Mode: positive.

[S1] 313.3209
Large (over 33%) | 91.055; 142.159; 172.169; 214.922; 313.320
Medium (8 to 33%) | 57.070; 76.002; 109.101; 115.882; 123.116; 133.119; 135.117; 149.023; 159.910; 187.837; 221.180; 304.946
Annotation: No formula scored well. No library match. The spectrum may be mixed. tR 23.3 min. CE 30.

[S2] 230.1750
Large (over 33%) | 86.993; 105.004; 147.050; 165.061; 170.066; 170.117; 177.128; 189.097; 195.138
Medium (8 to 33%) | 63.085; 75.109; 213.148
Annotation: Best ion formula, uncertain: C12H24NO3+. The spectrum may be mixed. tR 23.3 min. CE 30.

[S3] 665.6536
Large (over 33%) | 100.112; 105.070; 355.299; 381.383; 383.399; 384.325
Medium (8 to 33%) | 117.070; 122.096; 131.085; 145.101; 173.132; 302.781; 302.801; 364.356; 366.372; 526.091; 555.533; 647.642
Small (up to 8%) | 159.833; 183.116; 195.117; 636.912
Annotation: Likely formula C42H84N2O3 ([M+H]+, ion C42H85N2O3+). The spectrum may be mixed. tR 23.4 min. CE 30.

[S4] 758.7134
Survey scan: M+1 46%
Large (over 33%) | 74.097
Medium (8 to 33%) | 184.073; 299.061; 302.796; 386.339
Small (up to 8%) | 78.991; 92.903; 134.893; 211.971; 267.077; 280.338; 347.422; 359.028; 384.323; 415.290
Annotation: Candidate ion formulas, none certain: C46H97NO4P+ 0.18; C48H92N3O3+ 0.10. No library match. tR 23.3 min. CE 30.

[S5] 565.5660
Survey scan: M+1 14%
Large (over 33%) | 282.279 [C18H36NO+]; 310.310 [C20H40NO+]
Medium (8 to 33%) | 93.033 [C6H5O+]; 102.119; 133.060; 159.855; 281.294; 302.800; 309.327 [C20H41N2+]
Annotation: [M+H]+ of C36H72N2O2; a weak lead is N-[2-(hexadecanoylamino)ethyl]octadecanamide, CCCCCCCCCCCCCCCCCC(=O)NCCNC(=O)CCCCCCCCCCCCCCC or something close to it. Estimated probability 0.51. tR 23.4 min. CE 30.
Ranked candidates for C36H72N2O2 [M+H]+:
N-[2-(hexadecanoylamino)ethyl]octadecanamide, CCCCCCCCCCCCCCCCCC(=O)NCCNC(=O)CCCCCCCCCCCCCCC, p=37%
not listed, p=63%

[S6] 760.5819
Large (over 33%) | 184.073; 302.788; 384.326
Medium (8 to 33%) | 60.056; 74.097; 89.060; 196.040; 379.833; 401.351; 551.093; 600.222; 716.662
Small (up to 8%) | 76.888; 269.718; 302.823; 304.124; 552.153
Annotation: Best ion formula, uncertain: C42H83NO8P+. A better scan would help confirm this. The spectrum may be mixed. tR 23.3 min. CE 30.

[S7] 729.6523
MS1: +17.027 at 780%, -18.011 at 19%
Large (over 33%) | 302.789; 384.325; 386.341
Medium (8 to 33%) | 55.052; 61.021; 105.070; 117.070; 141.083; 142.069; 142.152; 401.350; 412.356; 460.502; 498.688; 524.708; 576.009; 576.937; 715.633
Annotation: No formula scored well. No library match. tR 23.3 min. CE 30.

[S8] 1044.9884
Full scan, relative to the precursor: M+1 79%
Large (over 33%) | 81.070 [C6H9+]; 83.086 [C6H11+]; 95.086 [C7H11+]; 97.102 [C7H13+]; 109.101 [C8H13+]; 111.117 [C8H15+]; 123.117 [C9H15+]; 135.117 [C10H15+]; 302.792; 631.564; 717.674; 745.707 [C49H93O4+]
Medium (8 to 33%) | 85.102 [C6H13+]; 107.086 [C8H11+]; 121.101 [C9H13+]; 137.133 [C10H17+]; 149.132 [C11H17+]; 247.241; 265.253 [C18H33O+]; 293.283; 605.495; 689.640
Annotation: Best ion formula, uncertain: C67H130NO6+. Estimated probability 0.58. tR 23.3 min. CE 30.

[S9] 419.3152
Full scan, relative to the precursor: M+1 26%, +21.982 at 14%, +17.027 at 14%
Large (over 33%) | 57.070 [C4H9+]; 71.086 [C5H11+]; 85.102 [C6H13+]; 149.023 [C8H5O3+]; 302.791
Medium (8 to 33%) | 51.082; 78.080; 207.193; 238.819; 265.779; 266.170; 311.840
Annotation: Likely formula C26H42O4 ([M+H]+, ion C26H43O4+). Class: Benzene and substituted derivatives. Estimated probability 0.94. tR 23.3 min. CE 30.
Ranked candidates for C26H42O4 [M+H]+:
Diisononyl phthalate, CC(C)CCCCCCOC(=O)c1ccccc1C(=O)OCCCCCCC(C)C, p=30%
Bis(3,5,5-trimethylhexyl) phthalate, CC(CCOC(=O)c1ccccc1C(=O)OCCC(C)CC(C)(C)C)CC(C)(C)C, p=5%
bis(2,4-dimethylheptyl) benzene-1,2-dicarboxylate, CCCC(C)CC(C)COC(=O)c1ccccc1C(=O)OCC(C)CC(C)CCC, p=3%
not listed, p=62%

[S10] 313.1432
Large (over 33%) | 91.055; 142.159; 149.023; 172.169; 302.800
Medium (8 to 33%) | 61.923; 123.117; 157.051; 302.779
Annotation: [M+H]+ of C19H20O4; a weak lead is Benzyl butyl phthalate, CCCCOC(=O)c1ccccc1C(=O)OCc1ccccc1 or something close to it. Much of the strong signal is not assigned to this ion. The spectrum may be mixed. tR 23.3 min. CE 30.

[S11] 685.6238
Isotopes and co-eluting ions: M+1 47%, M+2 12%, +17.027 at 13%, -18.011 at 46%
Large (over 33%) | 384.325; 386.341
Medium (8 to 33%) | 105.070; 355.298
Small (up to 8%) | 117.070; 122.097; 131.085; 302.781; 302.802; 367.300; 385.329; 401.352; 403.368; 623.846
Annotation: Best ion formula, uncertain: C44H81N2O3+. tR 23.3 min. CE 30.

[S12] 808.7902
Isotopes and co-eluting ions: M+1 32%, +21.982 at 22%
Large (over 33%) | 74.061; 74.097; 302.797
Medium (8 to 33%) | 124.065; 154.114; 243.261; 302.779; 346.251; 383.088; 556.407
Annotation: No formula scored well. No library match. tR 23.3 min. CE 30.

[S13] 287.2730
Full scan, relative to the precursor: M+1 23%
Large (over 33%) | 287.272 [C21H35+ precursor]
Medium (8 to 33%) | 53.044; 65.997; 81.070 [C6H9+]; 95.086 [C7H11+]; 109.101 [C8H13+]; 123.117 [C9H15+]; 135.117 [C10H15+]; 147.117 [C11H15+]; 150.177; 161.132 [C12H17+]; 175.148 [C13H19+]; 189.164 [C14H21+ (loss of C7H14)]; 213.073; 223.229; 274.184
Annotation: Best ion formula, uncertain: C21H35+. Estimated probability 0.66. tR 23.4 min. CE 30.
Ranked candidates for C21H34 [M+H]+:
C=CC1(C)CCC2C(=CCC3C(C)(CC)CCCC23C)C1, p=11%
CCC(=C1CC1C)C(C)C1CC1C12CC1(C(C)C(C)C)C2, p=4%
C=CCC1(C)C(C)CC=C2C1CCCC2(C)CCC(=C)C, p=3%
not listed, p=82%

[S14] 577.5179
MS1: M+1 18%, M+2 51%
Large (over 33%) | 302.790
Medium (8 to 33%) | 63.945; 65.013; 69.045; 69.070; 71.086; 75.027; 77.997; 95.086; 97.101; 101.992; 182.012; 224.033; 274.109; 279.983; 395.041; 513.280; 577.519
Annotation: No formula scored well. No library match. tR 23.3 min. CE 30.

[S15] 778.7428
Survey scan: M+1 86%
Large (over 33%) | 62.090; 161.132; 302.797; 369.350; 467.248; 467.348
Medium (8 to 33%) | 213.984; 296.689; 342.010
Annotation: Best ion formula, uncertain: C53H96NO2+. Much of the strong signal is not assigned to this ion. tR 23.4 min. CE 30.

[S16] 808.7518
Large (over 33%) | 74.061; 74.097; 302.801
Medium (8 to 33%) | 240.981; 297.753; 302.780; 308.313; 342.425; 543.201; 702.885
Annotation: No formula scored well. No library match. The spectrum may be mixed. tR 23.4 min. CE 30.

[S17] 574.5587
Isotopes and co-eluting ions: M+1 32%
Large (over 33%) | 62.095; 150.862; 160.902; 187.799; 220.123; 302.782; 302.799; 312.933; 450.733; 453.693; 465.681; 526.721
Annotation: Likely inorganic or metal-containing ion. Estimated probability 0.65. tR 23.4 min. CE 30.

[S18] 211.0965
Large (over 33%) | 105.034 [C7H5O+ benzoyl]; 149.059 [C9H9O2+ (loss of C2H6O2)]
Medium (8 to 33%) | 91.055 [C7H7+]; 111.044 [C6H7O2+]; 123.080 [C8H11O+ (loss of C3H4O3)]; 151.075 [C9H11O2+ (loss of C2H4O2)]; 151.112; 153.091 [C9H13O2+ (loss of C2H2O2)]; 193.122
Small (up to 8%) | 66.958; 80.970; 81.070 [C6H9+]; 89.060; 92.013; 95.086; 109.101; 125.085; 128.019; 135.116; 147.117; 162.133; 193.158
Annotation: [M+H]+ of C11H14O4, probably 2-(2-Hydroxyethoxy)ethyl benzoate, O=C(OCCOCCO)c1ccccc1. Class: Benzene and substituted derivatives. Estimated probability 0.77. The spectrum may be mixed. tR 23.3 min. CE 30.
Ranked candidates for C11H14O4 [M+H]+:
2-(2-Hydroxyethoxy)ethyl benzoate, O=C(OCCOCCO)c1ccccc1, p=77%
not listed, p=23%

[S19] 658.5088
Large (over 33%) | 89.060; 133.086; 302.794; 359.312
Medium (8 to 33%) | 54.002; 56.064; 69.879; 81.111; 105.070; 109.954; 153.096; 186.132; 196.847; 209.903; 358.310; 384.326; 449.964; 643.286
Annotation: No formula scored well. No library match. The spectrum may be mixed. tR 23.4 min. CE 30.

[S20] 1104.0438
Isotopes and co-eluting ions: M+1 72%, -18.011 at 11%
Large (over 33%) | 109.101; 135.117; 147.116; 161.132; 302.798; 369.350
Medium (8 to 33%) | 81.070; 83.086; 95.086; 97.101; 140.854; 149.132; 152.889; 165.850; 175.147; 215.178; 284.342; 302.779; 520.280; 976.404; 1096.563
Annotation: No formula scored well. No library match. tR 23.4 min. CE 30.

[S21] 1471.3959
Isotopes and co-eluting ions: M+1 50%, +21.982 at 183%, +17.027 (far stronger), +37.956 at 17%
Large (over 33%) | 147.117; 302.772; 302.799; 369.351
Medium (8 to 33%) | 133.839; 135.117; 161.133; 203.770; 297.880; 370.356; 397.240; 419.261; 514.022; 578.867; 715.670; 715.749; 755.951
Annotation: No formula scored well. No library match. tR 23.3 min. CE 30.

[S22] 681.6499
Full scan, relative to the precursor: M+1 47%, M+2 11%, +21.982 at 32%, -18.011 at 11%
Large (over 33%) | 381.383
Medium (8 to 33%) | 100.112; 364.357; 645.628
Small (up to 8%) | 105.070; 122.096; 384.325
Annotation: Ion formula C42H85N2O4+; adduct and structure open. tR 23.4 min. CE 30.

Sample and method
Mass spectrometer: Thermo Q Exactive HF-X Orbitrap
Run type: pooled QC
Method: data-dependent MS2, positive mode
Sample: material: Hep3B Cells; chromatography: Reversed phase; Thermo Accucore C30 (150 x 2.1mm,2.6um)
Project: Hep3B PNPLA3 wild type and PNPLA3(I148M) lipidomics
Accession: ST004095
